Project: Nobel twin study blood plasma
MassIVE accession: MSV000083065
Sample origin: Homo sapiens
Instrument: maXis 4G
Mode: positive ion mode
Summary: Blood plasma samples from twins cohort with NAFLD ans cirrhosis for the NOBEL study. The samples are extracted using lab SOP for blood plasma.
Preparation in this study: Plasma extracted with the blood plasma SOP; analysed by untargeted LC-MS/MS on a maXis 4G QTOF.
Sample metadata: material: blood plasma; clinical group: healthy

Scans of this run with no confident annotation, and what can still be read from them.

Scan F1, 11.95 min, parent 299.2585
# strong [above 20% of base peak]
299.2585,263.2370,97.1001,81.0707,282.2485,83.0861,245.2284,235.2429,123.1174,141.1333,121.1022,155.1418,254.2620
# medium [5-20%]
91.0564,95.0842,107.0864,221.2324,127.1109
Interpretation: Ion formula probably C18H35O3+.

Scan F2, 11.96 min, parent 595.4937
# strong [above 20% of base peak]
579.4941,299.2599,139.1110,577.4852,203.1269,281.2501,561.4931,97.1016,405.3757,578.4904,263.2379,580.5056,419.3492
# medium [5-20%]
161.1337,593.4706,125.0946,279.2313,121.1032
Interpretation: Ion formula probably C36H67O6+.

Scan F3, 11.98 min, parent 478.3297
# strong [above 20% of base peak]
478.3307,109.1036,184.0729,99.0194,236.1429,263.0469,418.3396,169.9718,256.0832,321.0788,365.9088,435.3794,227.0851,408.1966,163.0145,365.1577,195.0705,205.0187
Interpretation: Ion formula probably C24H49NO6P+. This scan alone may not settle the call.

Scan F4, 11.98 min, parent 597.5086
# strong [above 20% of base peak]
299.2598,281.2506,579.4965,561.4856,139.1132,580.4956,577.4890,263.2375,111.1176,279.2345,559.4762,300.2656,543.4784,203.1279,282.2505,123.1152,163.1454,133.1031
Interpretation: Ion formula C36H69O6+; adduct and structure open. This scan alone may not settle the call.

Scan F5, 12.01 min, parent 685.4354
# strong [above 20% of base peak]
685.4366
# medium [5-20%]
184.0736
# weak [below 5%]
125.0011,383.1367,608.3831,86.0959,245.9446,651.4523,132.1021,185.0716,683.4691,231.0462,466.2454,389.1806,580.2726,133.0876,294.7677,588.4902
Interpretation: By mass alone: 132.1021 C6H14NO2+, 86.0959 C5H12N+. Formula: undetermined. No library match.

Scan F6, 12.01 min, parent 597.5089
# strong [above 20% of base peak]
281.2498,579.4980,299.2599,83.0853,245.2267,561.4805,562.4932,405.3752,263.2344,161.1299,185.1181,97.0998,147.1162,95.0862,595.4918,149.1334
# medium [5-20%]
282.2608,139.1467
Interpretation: Ion formula probably C36H69O6+.

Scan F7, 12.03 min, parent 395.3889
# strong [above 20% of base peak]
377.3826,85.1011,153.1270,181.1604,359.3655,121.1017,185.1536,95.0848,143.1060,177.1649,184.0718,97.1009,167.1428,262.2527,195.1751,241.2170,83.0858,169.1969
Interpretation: Likely formula C26H50O2 ([M+H]+, ion C26H51O2+).
Assigned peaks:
  83.0858 C6H11+
  85.1011 C6H13+
  95.0848 C7H11+
  97.1009 C7H13+
  121.1017 C9H13+
  143.1060 C8H15O2+
  153.1270 C10H17O+
  167.1428 C11H19O+
  177.1649 C13H21+
  185.1536 C11H21O2+
  195.1751 C13H23O+
  241.2170 C15H29O2+

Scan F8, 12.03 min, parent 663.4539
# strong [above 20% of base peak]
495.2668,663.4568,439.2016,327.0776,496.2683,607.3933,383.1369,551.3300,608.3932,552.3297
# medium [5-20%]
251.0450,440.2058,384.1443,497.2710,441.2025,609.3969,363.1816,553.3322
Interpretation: [M+H]+ of C42H63O4P; probably Tris(2,4-di-tert-butylphenyl)phosphate, CC(C)(C)c1ccc(OP(=O)(Oc2ccc(C(C)(C)C)cc2C(C)(C)C)Oc2ccc(C(C)(C)C)cc2C(C)(C)C)c(C(C)(C)C)c1 or a near isomer.

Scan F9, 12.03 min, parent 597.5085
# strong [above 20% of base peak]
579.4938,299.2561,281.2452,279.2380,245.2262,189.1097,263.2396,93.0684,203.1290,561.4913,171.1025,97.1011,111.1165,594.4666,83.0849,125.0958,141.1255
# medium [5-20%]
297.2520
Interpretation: Ion formula C36H69O6+; adduct and structure open. This scan alone may not settle the call.

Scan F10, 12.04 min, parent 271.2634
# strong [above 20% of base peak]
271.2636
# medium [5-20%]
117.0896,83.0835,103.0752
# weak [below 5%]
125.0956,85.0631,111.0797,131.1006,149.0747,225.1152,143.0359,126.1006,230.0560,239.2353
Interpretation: Likely formula C17H34O2 ([M+H]+, ion C17H35O2+).

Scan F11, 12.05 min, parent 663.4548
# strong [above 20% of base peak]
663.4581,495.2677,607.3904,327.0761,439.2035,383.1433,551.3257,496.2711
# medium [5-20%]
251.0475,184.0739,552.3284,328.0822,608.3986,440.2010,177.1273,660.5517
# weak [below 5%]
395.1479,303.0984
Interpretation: Tentatively Tris(2,4-di-tert-butylphenyl)phosphate, CC(C)(C)c1ccc(OP(=O)(Oc2ccc(C(C)(C)C)cc2C(C)(C)C)Oc2ccc(C(C)(C)C)cc2C(C)(C)C)c(C(C)(C)C)c1 (C42H63O4P, [M+H]+).
Assigned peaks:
  177.1273 C12H17O+
  251.0475 C12H12O4P+
  439.2035 C26H32O4P+
  495.2677 C30H40O4P+
  607.3904 C38H56O4P+
  608.3986 C38H57O4P+•
  663.4581 C42H64O4P+ precursor
Candidates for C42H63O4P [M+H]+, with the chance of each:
  Tris(2,4-di-tert-butylphenyl)phosphate, CC(C)(C)c1ccc(OP(=O)(Oc2ccc(C(C)(C)C)cc2C(C)(C)C)Oc2ccc(C(C)(C)C)cc2C(C)(C)C)c(C(C)(C)C)c1 (0.55)
  not listed (0.45)

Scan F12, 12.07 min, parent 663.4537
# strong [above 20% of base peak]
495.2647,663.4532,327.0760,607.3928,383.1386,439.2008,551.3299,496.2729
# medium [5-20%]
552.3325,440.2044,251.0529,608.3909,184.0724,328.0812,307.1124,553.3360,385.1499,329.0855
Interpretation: Tentatively Tris(2,4-di-tert-butylphenyl)phosphate, CC(C)(C)c1ccc(OP(=O)(Oc2ccc(C(C)(C)C)cc2C(C)(C)C)Oc2ccc(C(C)(C)C)cc2C(C)(C)C)c(C(C)(C)C)c1 (C42H63O4P, [M+H]+).
Assigned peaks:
  307.1124 C23H15O+
  495.2647 C30H40O4P+
  496.2729 C30H41O4P+•
  551.3299 C34H48O4P+
  607.3928 C38H56O4P+
  663.4532 C42H64O4P+ precursor
Candidates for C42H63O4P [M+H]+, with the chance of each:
  Tris(2,4-di-tert-butylphenyl)phosphate, CC(C)(C)c1ccc(OP(=O)(Oc2ccc(C(C)(C)C)cc2C(C)(C)C)Oc2ccc(C(C)(C)C)cc2C(C)(C)C)c(C(C)(C)C)c1 (0.55)
  not listed (0.45)

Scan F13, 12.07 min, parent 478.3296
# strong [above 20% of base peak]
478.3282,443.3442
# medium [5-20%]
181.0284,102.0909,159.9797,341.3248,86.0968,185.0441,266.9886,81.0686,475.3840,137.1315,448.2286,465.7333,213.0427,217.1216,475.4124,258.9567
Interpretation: Ion formula probably C24H49NO6P+. This scan alone may not settle the call.

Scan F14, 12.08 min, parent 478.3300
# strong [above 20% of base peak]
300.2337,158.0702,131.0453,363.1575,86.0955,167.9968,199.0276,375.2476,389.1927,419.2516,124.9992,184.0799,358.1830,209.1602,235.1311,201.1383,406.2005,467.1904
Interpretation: Formula: undetermined. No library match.

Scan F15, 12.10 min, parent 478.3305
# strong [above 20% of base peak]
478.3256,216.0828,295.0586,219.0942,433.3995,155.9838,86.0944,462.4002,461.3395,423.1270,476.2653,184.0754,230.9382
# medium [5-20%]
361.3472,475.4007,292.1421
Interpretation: Ion formula probably C24H49NO6P+. This scan alone may not settle the call.
